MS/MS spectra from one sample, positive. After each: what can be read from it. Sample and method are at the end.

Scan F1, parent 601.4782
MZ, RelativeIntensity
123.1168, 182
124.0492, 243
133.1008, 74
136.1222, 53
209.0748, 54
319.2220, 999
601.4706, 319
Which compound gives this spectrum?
By mass alone: 123.1168 C9H15+. It comes off at 1111 s.

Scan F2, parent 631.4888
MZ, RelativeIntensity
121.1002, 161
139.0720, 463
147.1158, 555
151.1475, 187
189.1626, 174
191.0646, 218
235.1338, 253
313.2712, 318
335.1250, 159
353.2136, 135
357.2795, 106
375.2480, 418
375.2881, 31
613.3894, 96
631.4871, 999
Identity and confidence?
By mass alone: 151.1475 C11H19+, 147.1158 C11H15+. It comes off at 1113 s.

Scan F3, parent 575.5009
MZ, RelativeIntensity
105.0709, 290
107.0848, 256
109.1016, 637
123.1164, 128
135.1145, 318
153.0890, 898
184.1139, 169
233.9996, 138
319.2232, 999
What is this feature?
Tentative composition C37H67O4+. Much of the strong signal is not assigned to this ion. It comes off at 1113 s.

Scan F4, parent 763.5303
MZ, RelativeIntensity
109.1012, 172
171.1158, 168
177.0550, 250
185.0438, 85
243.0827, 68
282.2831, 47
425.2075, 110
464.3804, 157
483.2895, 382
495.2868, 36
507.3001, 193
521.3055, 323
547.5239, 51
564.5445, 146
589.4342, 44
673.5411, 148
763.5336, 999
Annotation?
By mass alone: 171.1158 C13H15+, 109.1012 C8H13+. It comes off at 1122 s.

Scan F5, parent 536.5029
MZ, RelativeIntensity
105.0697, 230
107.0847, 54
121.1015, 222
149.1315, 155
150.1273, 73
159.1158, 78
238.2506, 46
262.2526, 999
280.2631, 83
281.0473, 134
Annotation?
Tentatively the lipid Cer 34:2;O2 (C34H65NO3, [M+H]+). Estimated probability 0.53. It comes off at 1122 s.
Peaks:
  105.0697: C8H9+
  107.0847: C8H11+
  149.1315: C11H17+
  150.1273: C10H16N+
  159.1158: C12H15+
  262.2526: C18H32N+
  280.2631: C18H34NO+

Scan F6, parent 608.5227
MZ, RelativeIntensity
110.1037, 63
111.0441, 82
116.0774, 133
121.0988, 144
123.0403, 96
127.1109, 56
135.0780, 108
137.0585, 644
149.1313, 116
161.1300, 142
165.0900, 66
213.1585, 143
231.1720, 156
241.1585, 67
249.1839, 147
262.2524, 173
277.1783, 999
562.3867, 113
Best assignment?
Tentative composition C37H70NO5+. Estimated probability 0.68. It comes off at 1126 s.
Peaks:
  111.0441: C6H7O2+
  127.1109: C8H15O+
  137.0585: C8H9O2+
  149.1313: C11H17+
  165.0900: C10H13O2+
  249.1839: C16H25O2+
  262.2524: C18H32N+
  277.1783: C17H25O3+

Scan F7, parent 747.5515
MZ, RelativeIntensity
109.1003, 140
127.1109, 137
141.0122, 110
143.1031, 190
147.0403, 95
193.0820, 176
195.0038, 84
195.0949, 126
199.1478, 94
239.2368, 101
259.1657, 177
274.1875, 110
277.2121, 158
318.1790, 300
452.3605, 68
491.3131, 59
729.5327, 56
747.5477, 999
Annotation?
By mass alone: 127.1109 C8H15O+, 109.1003 C8H13+. It comes off at 1127 s.

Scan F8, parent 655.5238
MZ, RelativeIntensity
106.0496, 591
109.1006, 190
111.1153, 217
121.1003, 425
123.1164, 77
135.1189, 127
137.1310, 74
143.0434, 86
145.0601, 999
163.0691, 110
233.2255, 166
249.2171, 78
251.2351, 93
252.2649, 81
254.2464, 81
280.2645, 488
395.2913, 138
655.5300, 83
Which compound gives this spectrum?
[M+H]+ of C37H70N2O7; a weak lead is CC(C)CCCCCCCCCCCC(=O)OC(CCCCCCCCCCCC(C)C)CC(=O)NCC(=O)NC(CO)C(=O)O or something close to it. Estimated probability 0.52. It comes off at 1130 s.
Chance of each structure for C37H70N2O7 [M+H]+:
  CC(C)CCCCCCCCCCCC(=O)OC(CCCCCCCCCCCC(C)C)CC(=O)NCC(=O)NC(CO)C(=O)O (34%)
  NAGlySer 15:0/17:0, CCCCCCCCCCCCCCC(=O)OC(CCCCCCCC)CCCCCCCC(=O)NCC(=O)NC(CO)C(=O)O (12%)
  something else (54%)
Peaks:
  106.0496: C3H8NO3+
  109.1006: C8H13+
  111.1153: C8H15+
  123.1164: C9H15+
  137.1310: C10H17+
  145.0601: C5H9N2O3+
  233.2255: C17H29+
  251.2351: C17H31O+
  254.2464: C16H32NO+
  655.5300: C37H71N2O7+ precursor

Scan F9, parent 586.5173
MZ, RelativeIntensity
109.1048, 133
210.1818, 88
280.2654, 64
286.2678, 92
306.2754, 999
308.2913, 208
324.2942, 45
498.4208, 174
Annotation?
Tentative composition C38H68NO3+. This scan alone may not settle the call. Much of the strong signal is not assigned to this ion. It comes off at 1136 s.

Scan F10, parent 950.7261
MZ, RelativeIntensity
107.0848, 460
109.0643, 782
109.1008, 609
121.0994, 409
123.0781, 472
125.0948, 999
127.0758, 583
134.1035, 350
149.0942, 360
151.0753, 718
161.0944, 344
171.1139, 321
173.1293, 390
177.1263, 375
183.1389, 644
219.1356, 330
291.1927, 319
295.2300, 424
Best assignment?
By mass alone: 109.1008 C8H13+, 109.0643 C7H9O+, 107.0848 C8H11+. It comes off at 1137 s.

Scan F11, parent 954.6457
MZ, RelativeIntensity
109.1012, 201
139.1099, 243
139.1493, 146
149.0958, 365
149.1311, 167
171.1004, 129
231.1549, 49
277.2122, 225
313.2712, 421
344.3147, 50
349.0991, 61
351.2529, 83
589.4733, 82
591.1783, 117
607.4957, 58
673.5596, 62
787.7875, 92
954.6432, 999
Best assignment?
By mass alone: 171.1004 C9H15O3+, 149.1311 C11H17+, 149.0958 C10H13O+, 109.1012 C8H13+. It comes off at 1144 s.

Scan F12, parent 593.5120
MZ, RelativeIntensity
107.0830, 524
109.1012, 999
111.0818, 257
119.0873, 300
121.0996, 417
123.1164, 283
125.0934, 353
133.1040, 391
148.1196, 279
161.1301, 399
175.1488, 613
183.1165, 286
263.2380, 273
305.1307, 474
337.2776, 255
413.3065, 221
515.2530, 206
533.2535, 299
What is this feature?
Tentative composition C37H69O5+. It comes off at 1156 s.

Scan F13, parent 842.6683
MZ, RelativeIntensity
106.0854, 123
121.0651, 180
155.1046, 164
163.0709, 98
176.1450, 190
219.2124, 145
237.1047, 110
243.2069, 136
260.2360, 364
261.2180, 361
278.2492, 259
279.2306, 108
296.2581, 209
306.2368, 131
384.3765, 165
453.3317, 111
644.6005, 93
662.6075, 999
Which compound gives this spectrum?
Tentative composition C48H92NO10+. It comes off at 1161 s.

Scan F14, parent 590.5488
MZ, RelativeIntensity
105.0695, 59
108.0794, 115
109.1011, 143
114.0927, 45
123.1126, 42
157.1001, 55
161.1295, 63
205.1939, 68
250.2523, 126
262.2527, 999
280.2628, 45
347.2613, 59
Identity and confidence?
Ion formula C38H72NO3+; adduct and structure open. It comes off at 1168 s.

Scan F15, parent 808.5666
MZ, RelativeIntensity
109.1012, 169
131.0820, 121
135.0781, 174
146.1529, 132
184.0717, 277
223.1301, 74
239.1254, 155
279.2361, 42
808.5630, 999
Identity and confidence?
Tentatively the lipid PS 36:0;O (C42H82NO11P, [M+H]+). Estimated probability 0.55. It comes off at 1173 s.
Peaks:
  109.1012: C8H13+
  146.1529: C8H20NO+
  184.0717: C5H15NO4P+
  808.5630: C42H83NO11P+ precursor

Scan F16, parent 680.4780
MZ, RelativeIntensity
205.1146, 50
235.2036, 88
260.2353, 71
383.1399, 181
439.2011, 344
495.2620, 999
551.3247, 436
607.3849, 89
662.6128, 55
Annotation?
[M+NH4]+ of C42H63O4P, probably Tris(2,4-di-tert-butylphenyl)phosphate, CC(C)(C)c1ccc(OP(=O)(Oc2ccc(C(C)(C)C)cc2C(C)(C)C)Oc2ccc(C(C)(C)C)cc2C(C)(C)C)c(C(C)(C)C)c1. Class: Organic phosphoric acids and derivatives. Estimated probability 0.80. It comes off at 1178 s.
Chance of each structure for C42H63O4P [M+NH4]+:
  Tris(2,4-di-tert-butylphenyl)phosphate, CC(C)(C)c1ccc(OP(=O)(Oc2ccc(C(C)(C)C)cc2C(C)(C)C)Oc2ccc(C(C)(C)C)cc2C(C)(C)C)c(C(C)(C)C)c1 (80%)
  something else (20%)
Peaks:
  235.2036: C16H27O+
  260.2353: C18H30N+
  383.1399: C22H24O4P+
  439.2011: C26H32O4P+
  495.2620: C30H40O4P+
  551.3247: C34H48O4P+

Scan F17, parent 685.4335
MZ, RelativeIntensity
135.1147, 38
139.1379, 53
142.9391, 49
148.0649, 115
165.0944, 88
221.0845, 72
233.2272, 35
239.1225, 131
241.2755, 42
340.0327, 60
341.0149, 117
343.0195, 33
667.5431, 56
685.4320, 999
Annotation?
Ion formula C42H63NaO4P+; adduct and structure open. Another ion of the same compound would help confirm this. It comes off at 1178 s.

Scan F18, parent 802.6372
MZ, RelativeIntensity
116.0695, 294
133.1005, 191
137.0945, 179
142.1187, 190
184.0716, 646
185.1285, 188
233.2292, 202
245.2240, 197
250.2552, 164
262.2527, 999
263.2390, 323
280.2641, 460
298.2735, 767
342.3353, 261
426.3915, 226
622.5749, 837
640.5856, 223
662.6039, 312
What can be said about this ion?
By mass alone: 116.0695 C5H10NO2+. It comes off at 1181 s.

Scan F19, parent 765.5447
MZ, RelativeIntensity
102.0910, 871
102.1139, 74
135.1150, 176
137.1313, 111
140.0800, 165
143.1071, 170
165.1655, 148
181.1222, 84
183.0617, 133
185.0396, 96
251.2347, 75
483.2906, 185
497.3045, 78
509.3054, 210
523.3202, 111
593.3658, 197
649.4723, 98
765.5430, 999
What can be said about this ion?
By mass alone: 137.1313 C10H17+, 102.0910 C5H12NO+. It comes off at 1193 s.

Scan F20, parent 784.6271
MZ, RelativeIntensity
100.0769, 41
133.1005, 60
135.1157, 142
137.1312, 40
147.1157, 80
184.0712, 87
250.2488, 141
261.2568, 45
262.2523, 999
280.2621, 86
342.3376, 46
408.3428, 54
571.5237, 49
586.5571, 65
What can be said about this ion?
Likely formula C45H85NO9 ([M+H]+, ion C45H86NO9+). Class: Sphingolipids. Estimated probability 0.92. It comes off at 1218 s.
Peaks:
  135.1157: C10H15+
  137.1312: C10H17+
  147.1157: C11H15+
  261.2568: C19H33+
  262.2523: C18H32N+
  280.2621: C18H34NO+

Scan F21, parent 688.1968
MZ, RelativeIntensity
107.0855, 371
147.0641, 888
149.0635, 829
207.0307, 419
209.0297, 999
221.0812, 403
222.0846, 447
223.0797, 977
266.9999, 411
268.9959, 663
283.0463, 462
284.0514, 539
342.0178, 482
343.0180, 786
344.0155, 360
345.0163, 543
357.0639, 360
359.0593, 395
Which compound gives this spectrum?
By mass alone: 107.0855 C8H11+. It comes off at 1239 s.

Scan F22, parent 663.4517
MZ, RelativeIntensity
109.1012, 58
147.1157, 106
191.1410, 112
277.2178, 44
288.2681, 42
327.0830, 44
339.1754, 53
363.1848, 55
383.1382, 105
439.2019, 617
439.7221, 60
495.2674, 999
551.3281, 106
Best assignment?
Ion formula C42H64O4P+; adduct and structure open. This scan alone may not settle the call. It comes off at 1242 s.

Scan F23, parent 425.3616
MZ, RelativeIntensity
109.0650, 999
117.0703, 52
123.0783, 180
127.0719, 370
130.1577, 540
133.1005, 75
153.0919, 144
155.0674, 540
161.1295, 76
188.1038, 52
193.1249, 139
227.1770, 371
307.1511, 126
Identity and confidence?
[M+H]+ of C26H48O4; a weak lead is DINCH, CC(C)CCCCCCOC(=O)C1CCCCC1C(=O)OCCCCCCC(C)C or something close to it. Much of the strong signal is not assigned to this ion. It comes off at 1253 s.

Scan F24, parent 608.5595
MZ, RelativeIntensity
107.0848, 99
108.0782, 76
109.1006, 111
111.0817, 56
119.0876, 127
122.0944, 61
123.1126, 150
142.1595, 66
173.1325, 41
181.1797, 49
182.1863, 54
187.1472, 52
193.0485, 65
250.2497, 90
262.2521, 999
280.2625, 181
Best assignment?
Tentative formulas, best first: C38H74NO4+, score 0.52. If C38H74NO4+: main product ions: 280.2625 C18H34NO+, 262.2521 C18H32N+, 187.1472 C14H19+, 173.1325 C13H17+, 109.1006 C8H13+, 107.0848 C8H11+. It comes off at 1261 s.

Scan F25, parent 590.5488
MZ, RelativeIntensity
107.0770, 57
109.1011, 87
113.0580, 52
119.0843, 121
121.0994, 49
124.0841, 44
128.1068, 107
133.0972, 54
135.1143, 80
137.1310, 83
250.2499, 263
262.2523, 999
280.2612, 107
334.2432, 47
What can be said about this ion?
Tentatively the lipid Cer 38:2;O3 (C38H73NO4, [M+H-H2O]+). Another ion of the same compound would help confirm this. Estimated probability 0.55. It comes off at 1261 s.
Peaks:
  109.1011: C8H13+
  119.0843: C9H11+
  128.1068: C7H14NO+
  137.1310: C10H17+
  262.2523: C18H32N+
  280.2612: C18H34NO+

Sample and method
Sample origin: Oldenlandia diffusa
MS platform: 6545 Q-TOF LC/MS
Preparation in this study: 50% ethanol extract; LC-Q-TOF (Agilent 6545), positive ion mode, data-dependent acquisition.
Sample metadata: extract: 50% ethanol; material: herbal medicine (traditional Chinese medicine) extract
Title: TCM BHSSC 50% EtOH extract Positive ion data
